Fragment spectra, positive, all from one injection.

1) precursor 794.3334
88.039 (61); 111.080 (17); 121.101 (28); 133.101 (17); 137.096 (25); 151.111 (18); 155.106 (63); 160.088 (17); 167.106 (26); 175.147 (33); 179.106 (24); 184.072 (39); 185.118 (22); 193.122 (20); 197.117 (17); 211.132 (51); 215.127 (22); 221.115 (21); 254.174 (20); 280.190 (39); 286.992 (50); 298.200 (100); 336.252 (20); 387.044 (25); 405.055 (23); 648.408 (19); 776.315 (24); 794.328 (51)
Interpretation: Fragments with one fitting formula: 155.106 C9H15O2+, 151.111 C10H15O+, 137.096 C9H13O+, 133.101 C10H13+, 121.101 C9H13+, 111.080 C7H11O+, 88.039 C3H6NO2+. Eluted at 8.0 min.

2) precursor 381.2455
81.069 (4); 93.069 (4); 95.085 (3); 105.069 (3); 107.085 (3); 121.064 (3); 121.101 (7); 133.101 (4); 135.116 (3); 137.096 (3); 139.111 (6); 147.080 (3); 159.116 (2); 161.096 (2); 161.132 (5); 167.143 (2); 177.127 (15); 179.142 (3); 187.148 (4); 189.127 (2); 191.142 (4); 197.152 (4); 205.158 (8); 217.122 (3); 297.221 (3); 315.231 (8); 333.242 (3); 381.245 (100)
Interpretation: Losses from the precursor: CH4S to 333.242. Candidate ion formulas, none certain: C22H37O3S+ (score 0.75, explains 100%). Assuming C22H37O3S+: fragment formulas: 333.242 C21H33O3+, 315.231 C21H31O2+, 297.221 C21H29O+, 217.122 C14H17O2+, 205.158 C14H21O+, 197.152 C12H21O2+, 191.142 C13H19O+, 189.127 C13H17O+, 187.148 C14H19+, 179.142 C12H19O+, 177.127 C12H17O+, 167.143 C11H19O+, 161.132 C12H17+, 161.096 C11H13O+, 159.116 C12H15+, 147.080 C10H11O+, 139.111 C9H15O+, 137.096 C9H13O+, 135.116 C10H15+, 133.101 C10H13+, 121.101 C9H13+, 121.064 C8H9O+, 107.085 C8H11+, 105.069 C8H9+, 95.085 C7H11+, 93.069 C7H9+, 81.069 C6H9+. Eluted at 6.9 min.

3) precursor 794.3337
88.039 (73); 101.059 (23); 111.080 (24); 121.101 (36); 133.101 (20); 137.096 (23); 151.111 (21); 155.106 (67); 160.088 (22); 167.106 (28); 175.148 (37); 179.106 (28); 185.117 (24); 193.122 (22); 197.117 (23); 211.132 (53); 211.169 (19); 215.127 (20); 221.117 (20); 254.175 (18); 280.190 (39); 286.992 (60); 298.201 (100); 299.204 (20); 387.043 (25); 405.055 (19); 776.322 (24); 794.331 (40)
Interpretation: Losses from the precursor: H2O to 776.322. Fragments with one fitting formula: 167.106 C10H15O2+, 155.106 C9H15O2+, 151.111 C10H15O+, 137.096 C9H13O+, 133.101 C10H13+, 121.101 C9H13+, 111.080 C7H11O+, 101.059 C5H9O2+, 88.039 C3H6NO2+. Eluted at 8.1 min.

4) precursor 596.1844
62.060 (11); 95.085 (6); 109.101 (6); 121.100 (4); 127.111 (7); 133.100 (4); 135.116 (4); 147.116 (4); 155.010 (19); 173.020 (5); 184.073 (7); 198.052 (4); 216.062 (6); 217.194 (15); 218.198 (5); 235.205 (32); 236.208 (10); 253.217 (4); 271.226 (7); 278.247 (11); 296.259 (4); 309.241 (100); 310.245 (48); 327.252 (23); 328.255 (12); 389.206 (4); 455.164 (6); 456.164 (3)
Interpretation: Fragments with one fitting formula: 127.111 C8H15O+, 109.101 C8H13+, 95.085 C7H11+, 62.060 C2H8NO+. Eluted at 8.1 min.

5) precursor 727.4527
80.938 (2); 80.943 (1); 104.106 (1) [C5H14NO+]; 152.847 (1); 184.072 (2) [C9H12O4+•]; 329.223 (1); 484.119 (1); 653.761 (1); 691.437 (2); 692.421 (2); 709.441 (12) [C41H61N2O8+ (H2O lost)]; 709.549 (1); 710.443 (5); 727.450 (100) [C41H63N2O9+ precursor]
Interpretation: Likely formula C41H62N2O9 ([M+H]+, ion C41H63N2O9+). A better scan would help confirm this. (p = 0.75). Eluted at 7.8 min.

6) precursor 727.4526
58.979 (1); 59.031 (1); 60.041 (1); 65.888 (1); 78.946 (1); 80.939 (2); 118.087 (1); 135.037 (1); 151.876 (1); 163.907 (1); 177.226 (1); 184.074 (2); 241.965 (1); 285.303 (1); 299.802 (1); 345.421 (1); 691.429 (3) [C41H59N2O7+ (2 H2O lost)]; 709.439 (13) [C41H61N2O8+ (H2O lost)]; 710.326 (1); 710.442 (5); 727.450 (100) [C41H63N2O9+ precursor]
Interpretation: Likely formula C41H62N2O9 ([M+H]+, ion C41H63N2O9+). A better scan would help confirm this. (p = 0.76). Eluted at 7.5 min.

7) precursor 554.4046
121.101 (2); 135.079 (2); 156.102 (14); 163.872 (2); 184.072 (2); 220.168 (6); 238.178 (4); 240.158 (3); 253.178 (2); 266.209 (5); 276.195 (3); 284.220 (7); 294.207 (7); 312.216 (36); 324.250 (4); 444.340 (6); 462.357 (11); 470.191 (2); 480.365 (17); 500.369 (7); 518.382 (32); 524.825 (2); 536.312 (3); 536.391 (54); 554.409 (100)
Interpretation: Losses from the precursor: H2O to 536.391, 2 H2O to 518.382. Fragments with one fitting formula: 156.102 C8H14NO2+. Eluted at 7.3 min.

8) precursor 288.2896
71.086 (1) [C5H11+]; 88.075 (1) [C4H10NO+]; 106.086 (7) [C4H12NO2+]; 242.162 (1); 256.098 (1); 270.120 (1); 270.155 (1); 279.021 (1); 285.069 (1); 288.289 (100) [C17H38NO2+ precursor]
Interpretation: The ion is C17H38NO2+. A better scan would help confirm this. (p = 0.96). Eluted at 7.5 min.
Candidates for C17H34O2 [M+NH4]+, with the chance of each: Methyl hexadecanoate, CCCCCCCCCCCCCCCC(=O)OC (30%) | FA 17:0, CCCCCCCCCCCCCCCCC(=O)O (19%) | none of these (51%)

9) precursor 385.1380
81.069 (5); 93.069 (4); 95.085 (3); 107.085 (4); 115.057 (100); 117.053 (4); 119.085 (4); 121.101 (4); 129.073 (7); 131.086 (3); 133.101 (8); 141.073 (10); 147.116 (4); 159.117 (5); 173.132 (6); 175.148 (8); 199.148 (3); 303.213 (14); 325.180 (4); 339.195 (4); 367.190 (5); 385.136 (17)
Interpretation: Fragments with one fitting formula: 173.132 C13H17+, 159.117 C12H15+, 133.101 C10H13+. Eluted at 7.3 min.

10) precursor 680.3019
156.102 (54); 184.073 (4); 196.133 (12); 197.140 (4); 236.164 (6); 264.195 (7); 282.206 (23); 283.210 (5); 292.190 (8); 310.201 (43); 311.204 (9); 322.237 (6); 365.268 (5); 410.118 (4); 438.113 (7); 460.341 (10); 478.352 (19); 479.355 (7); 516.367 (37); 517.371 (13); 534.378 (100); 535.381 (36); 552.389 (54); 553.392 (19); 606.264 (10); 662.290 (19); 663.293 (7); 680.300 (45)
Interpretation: Losses from the precursor: H2O to 662.290. Fragments with one fitting formula: 156.102 C8H14NO2+. Eluted at 8.6 min.

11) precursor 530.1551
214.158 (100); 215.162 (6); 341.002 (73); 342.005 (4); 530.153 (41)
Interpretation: Candidate ion formulas, none certain: C28H24N3O8+ (score 0.13, explains 87%). Eluted at 7.4 min.

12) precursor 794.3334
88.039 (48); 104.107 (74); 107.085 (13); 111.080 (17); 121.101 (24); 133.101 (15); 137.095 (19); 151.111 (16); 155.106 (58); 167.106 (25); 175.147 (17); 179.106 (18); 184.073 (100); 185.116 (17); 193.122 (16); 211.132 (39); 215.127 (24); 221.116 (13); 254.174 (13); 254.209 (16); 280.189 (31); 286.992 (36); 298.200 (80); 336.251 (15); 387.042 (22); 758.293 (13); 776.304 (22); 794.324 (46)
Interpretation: Fragments with one fitting formula: 155.106 C9H15O2+, 151.111 C10H15O+, 137.095 C9H13O+, 133.101 C10H13+, 121.101 C9H13+, 107.085 C8H11+, 104.107 C5H14NO+, 88.039 C3H6NO2+. Eluted at 8.1 min.

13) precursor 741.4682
82.010 (1); 127.122 (1); 142.946 (1); 184.072 (2) [C9H12O4+•]; 214.249 (2); 259.209 (1); 260.809 (1); 394.111 (1); 497.854 (1); 503.953 (1); 529.469 (1); 595.702 (1); 663.426 (2); 681.445 (12) [C43H62NaO5+ (C2H4O2 lost)]; 682.443 (2); 723.444 (2); 741.466 (100) [C45H66NaO7+ precursor]
Interpretation: Tentative composition C45H66NaO7+. A better scan would help confirm this. (p = 0.65). Eluted at 7.8 min.

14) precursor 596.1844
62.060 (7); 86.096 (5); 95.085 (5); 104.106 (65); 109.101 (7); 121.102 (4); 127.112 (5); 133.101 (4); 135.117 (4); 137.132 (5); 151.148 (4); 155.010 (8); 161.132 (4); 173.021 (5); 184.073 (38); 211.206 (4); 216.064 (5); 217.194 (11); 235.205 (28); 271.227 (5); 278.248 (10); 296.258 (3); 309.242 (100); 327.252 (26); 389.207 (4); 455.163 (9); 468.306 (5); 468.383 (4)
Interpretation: Fragments with one fitting formula: 127.112 C8H15O+, 109.101 C8H13+, 104.106 C5H14NO+, 62.060 C2H8NO+. Eluted at 8.1 min.

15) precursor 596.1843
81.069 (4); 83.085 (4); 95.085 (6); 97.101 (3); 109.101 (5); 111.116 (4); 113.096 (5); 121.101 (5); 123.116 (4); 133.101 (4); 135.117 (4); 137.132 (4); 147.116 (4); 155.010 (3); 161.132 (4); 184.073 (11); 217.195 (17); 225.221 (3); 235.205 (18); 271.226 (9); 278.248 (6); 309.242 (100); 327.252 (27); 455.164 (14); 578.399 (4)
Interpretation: Losses from the precursor: C2H8NO4P to 455.164. Fragments with one fitting formula: 121.101 C9H13+, 113.096 C7H13O+, 109.101 C8H13+, 95.085 C7H11+. Eluted at 7.9 min.

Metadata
Source given for the study: environmental samples
MS platform: LTQ Orbitrap Elite
Study design: Coastal water and aerosol samples were collected near a sewage-polluted river mouth and at a reference site to test whether coastal water pollution transfers to air in sea spray aerosol. Non-targeted LC-MS/MS was used to find chemical links between polluted water and aerosol.
Sample: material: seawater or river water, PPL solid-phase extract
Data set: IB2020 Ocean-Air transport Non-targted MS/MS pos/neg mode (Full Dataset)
